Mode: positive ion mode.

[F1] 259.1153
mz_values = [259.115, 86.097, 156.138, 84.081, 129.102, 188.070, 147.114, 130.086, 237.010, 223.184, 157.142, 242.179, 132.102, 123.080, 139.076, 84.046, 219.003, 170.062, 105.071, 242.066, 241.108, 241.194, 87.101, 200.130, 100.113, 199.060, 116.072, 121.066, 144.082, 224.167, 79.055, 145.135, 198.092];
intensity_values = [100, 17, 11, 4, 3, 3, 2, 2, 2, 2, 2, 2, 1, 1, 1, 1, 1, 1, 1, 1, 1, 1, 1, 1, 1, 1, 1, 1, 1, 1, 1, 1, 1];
Fragments with one fitting formula: 121.066 C8H9O+, 86.097 C5H12N+, 84.081 C5H10N+. Often a marker: 86.097 (leucine or isoleucine immonium), 84.081 (lysine or pipecolate immonium); isomers are possible. No formula scored well. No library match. tR 1.7 min.

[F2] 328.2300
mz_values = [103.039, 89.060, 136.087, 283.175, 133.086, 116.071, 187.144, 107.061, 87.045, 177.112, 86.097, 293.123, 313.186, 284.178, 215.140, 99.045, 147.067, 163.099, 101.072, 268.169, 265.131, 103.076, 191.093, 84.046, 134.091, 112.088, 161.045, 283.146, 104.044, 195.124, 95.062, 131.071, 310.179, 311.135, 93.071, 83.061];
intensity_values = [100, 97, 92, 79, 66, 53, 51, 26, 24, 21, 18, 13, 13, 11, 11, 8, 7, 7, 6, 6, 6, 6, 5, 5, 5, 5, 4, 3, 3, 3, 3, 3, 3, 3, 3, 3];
Fragments with one fitting formula: 116.071 C5H10NO2+, 107.061 C6H7N2+, 103.076 C5H11O2+, 103.039 C4H7O3+, 89.060 C4H9O2+, 87.045 C4H7O2+, 86.097 C5H12N+. Often a marker: 89.060 (polyethylene glycol unit), 86.097 (leucine or isoleucine immonium); isomers are possible. No formula scored well. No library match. tR 1.4 min.

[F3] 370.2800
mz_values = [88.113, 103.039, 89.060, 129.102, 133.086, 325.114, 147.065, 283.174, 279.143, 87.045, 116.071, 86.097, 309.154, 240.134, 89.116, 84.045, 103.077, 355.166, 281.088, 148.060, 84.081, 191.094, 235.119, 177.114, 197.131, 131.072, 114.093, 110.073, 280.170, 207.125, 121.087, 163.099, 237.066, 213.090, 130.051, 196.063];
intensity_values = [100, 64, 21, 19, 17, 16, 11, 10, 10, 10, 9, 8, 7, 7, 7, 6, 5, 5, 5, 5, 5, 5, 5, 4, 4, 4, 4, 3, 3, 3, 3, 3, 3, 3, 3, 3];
Fragments with one fitting formula: 116.071 C5H10NO2+, 103.039 C4H7O3+, 89.060 C4H9O2+, 88.113 C5H14N+, 87.045 C4H7O2+, 86.097 C5H12N+, 84.045 C4H6NO+. Often a marker: 89.060 (polyethylene glycol unit); isomers are possible. No formula scored well. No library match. tR 1.6 min.

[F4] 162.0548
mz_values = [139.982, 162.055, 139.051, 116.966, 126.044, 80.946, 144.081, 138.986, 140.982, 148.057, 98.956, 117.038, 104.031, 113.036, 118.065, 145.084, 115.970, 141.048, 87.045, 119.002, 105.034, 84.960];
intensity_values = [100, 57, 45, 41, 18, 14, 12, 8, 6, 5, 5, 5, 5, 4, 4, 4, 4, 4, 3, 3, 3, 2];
Ion formula probably C9H8NO2+. May be an in-source fragment. Some main peaks are unassigned, so the spectrum may be mixed. tR 1.5 min.

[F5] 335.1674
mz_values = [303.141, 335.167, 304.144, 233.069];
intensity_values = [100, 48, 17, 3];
Mass differences fit CH4O to 303.141. Ranked ion formulas (unconfirmed): C19H27O3S+ (51% of fragment height). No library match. tR 1.6 min.

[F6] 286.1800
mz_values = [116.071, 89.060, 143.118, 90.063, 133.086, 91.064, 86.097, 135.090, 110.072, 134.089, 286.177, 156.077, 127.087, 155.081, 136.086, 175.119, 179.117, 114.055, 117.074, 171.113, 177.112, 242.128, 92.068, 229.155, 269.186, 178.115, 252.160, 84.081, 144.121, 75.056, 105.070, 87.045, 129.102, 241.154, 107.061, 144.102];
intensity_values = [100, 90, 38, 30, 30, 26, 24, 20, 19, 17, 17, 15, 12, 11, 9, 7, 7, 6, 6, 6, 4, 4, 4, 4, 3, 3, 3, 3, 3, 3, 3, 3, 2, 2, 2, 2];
Fragments with one fitting formula: 116.071 C5H10NO2+, 114.055 C5H8NO2+, 89.060 C4H9O2+, 86.097 C5H12N+. Often a marker: 89.060 (polyethylene glycol unit), 86.097 (leucine or isoleucine immonium); isomers are possible. No formula scored well. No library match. tR 1.5 min.

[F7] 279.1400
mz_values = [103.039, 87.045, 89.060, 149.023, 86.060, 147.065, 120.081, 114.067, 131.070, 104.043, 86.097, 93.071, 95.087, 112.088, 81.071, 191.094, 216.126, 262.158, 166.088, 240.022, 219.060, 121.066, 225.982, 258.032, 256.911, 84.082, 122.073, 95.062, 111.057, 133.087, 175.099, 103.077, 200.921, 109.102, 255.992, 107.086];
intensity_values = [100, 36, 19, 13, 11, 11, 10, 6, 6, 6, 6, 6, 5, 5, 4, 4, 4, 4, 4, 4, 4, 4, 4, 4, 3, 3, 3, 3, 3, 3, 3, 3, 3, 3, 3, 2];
Fragments with one fitting formula: 93.071 C7H9+, 89.060 C4H9O2+, 87.045 C4H7O2+. Often a marker: 89.060 (polyethylene glycol unit); isomers are possible. No formula scored well. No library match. tR 1.5 min.

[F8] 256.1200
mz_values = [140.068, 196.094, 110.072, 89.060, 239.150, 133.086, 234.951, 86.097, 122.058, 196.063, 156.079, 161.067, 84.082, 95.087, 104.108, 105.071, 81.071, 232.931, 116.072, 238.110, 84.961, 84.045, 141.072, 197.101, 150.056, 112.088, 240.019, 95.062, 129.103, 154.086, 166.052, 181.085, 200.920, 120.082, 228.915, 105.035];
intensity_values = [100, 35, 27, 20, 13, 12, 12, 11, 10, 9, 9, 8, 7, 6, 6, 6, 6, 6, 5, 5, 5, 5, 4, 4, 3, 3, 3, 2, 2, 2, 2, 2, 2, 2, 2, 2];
Fragments with one fitting formula: 89.060 C4H9O2+, 86.097 C5H12N+, 81.071 C6H9+. Often a marker: 89.060 (polyethylene glycol unit); isomers are possible. No formula scored well. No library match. tR 1.5 min.

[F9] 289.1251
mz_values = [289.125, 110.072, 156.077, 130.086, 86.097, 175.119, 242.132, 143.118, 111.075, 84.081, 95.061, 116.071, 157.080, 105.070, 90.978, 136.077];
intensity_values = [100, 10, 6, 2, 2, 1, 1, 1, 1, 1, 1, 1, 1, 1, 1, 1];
Fragments with one fitting formula: 156.077 C6H10N3O2+, 105.070 C8H9+, 86.097 C5H12N+, 84.081 C5H10N+. Often a marker: 86.097 (leucine or isoleucine immonium); isomers are possible. No formula scored well. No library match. tR 1.6 min.

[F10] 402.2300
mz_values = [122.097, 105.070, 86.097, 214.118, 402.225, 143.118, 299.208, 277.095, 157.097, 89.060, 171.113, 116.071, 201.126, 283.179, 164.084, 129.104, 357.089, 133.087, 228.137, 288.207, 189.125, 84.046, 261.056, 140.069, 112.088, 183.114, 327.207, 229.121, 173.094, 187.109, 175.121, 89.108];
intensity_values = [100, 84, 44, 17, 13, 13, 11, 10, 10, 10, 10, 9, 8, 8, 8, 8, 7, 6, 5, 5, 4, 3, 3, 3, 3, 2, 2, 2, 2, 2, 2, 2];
Fragments with one fitting formula: 122.097 C8H12N+, 116.071 C5H10NO2+, 105.070 C8H9+, 89.060 C4H9O2+, 86.097 C5H12N+. Often a marker: 86.097 (leucine or isoleucine immonium); isomers are possible. No formula scored well. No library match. tR 1.5 min.

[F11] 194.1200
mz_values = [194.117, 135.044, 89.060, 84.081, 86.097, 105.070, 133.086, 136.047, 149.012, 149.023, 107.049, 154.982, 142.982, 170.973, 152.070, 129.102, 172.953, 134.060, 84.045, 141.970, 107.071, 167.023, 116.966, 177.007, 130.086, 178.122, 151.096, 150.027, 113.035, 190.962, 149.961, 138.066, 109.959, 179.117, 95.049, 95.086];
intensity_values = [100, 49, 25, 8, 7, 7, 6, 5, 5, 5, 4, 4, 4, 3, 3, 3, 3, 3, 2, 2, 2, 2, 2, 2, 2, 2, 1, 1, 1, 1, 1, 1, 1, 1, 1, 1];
ann = ["C11H16NO2+ precursor", "C8H7O2+ loss of C3H9N", "", "C5H10N+", "C5H12N+", "C8H9+ loss of C3H7NO2", "", "", "", "", "C7H7O+ loss of C4H9NO", "", "", "", "C8H10NO2+ loss of C3H6", "", "", "C8H8NO+ loss of C3H8O", "C4H6NO+", "", "", "", "", "", "", "", "", "", "", "", "", "", "", "", "", ""]
Ion C11H16NO2+, likely [M+H]+ of C11H15NO2; structure open. tR 1.5 min.

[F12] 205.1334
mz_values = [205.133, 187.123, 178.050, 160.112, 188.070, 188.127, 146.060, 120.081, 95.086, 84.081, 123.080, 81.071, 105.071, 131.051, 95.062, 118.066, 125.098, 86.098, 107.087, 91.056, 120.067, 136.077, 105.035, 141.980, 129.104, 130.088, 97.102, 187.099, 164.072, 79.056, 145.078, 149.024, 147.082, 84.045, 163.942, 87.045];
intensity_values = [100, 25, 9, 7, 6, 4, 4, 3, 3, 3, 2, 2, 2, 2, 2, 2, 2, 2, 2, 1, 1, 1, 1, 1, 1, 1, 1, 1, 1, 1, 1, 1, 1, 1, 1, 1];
ann = ["C12H17N2O+ precursor", "C12H15N2+ loss of H2O", "", "C11H14N+ loss of CH3NO", "", "", "C9H8NO+ loss of C3H9N", "C8H10N+ loss of C4H7NO", "C7H11+", "C5H10N+", "C8H11O+ loss of C4H6N2", "C6H9+", "", "", "", "", "", "", "", "", "", "", "", "", "", "", "", "", "", "", "", "", "", "", "", ""]
Ion formula probably C12H17N2O+. This scan alone may not settle the call. tR 1.5 min.

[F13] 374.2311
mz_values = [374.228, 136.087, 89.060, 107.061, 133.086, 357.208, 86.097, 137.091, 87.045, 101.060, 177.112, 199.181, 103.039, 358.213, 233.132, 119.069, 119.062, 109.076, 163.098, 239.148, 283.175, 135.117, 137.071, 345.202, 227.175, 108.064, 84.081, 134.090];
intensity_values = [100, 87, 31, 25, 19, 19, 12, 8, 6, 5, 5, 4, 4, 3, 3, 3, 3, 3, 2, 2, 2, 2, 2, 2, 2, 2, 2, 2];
Fragments with one fitting formula: 136.087 C7H10N3+, 107.061 C6H7N2+, 101.060 C5H9O2+, 89.060 C4H9O2+, 87.045 C4H7O2+, 86.097 C5H12N+. Often a marker: 89.060 (polyethylene glycol unit); isomers are possible. No formula scored well. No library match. tR 1.6 min.

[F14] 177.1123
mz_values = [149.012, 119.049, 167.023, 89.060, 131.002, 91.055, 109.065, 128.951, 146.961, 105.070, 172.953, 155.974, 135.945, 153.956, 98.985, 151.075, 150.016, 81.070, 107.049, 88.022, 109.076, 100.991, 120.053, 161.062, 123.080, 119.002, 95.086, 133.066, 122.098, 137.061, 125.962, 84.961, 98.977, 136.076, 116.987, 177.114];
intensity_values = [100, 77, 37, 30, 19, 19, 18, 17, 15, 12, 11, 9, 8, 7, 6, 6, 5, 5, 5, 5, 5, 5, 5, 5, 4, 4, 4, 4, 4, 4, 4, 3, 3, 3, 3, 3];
Ion C8H17O4+, likely [M+H]+ of C8H16O4; structure open. Some main peaks are unassigned, so the spectrum may be mixed. tR 1.4 min.

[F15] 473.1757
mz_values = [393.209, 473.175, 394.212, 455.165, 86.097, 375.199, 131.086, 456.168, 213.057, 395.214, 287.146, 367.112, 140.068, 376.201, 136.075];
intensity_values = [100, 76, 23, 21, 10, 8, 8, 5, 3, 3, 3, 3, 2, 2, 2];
Mass differences fit H2O to 455.165, HPO3 to 393.209. Fragments with one fitting formula: 131.086 C10H11+, 86.097 C5H12N+. No formula scored well. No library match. tR 1.7 min.

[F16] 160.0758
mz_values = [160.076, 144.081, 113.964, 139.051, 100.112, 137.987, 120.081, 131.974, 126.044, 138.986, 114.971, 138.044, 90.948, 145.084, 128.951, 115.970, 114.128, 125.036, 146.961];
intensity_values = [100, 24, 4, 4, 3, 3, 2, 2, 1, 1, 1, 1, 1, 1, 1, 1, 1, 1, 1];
Ion formula probably C10H10NO+. This spectrum alone may not be enough to confirm it. tR 1.6 min.

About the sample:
Organism: Homo sapiens
Acquired on: Q Exactive
Preparation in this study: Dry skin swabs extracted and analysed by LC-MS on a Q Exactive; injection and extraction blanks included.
Sample: clinical group: post rupture; time: 10 days since placement; material: skin swab, left hip (dry swab)
Data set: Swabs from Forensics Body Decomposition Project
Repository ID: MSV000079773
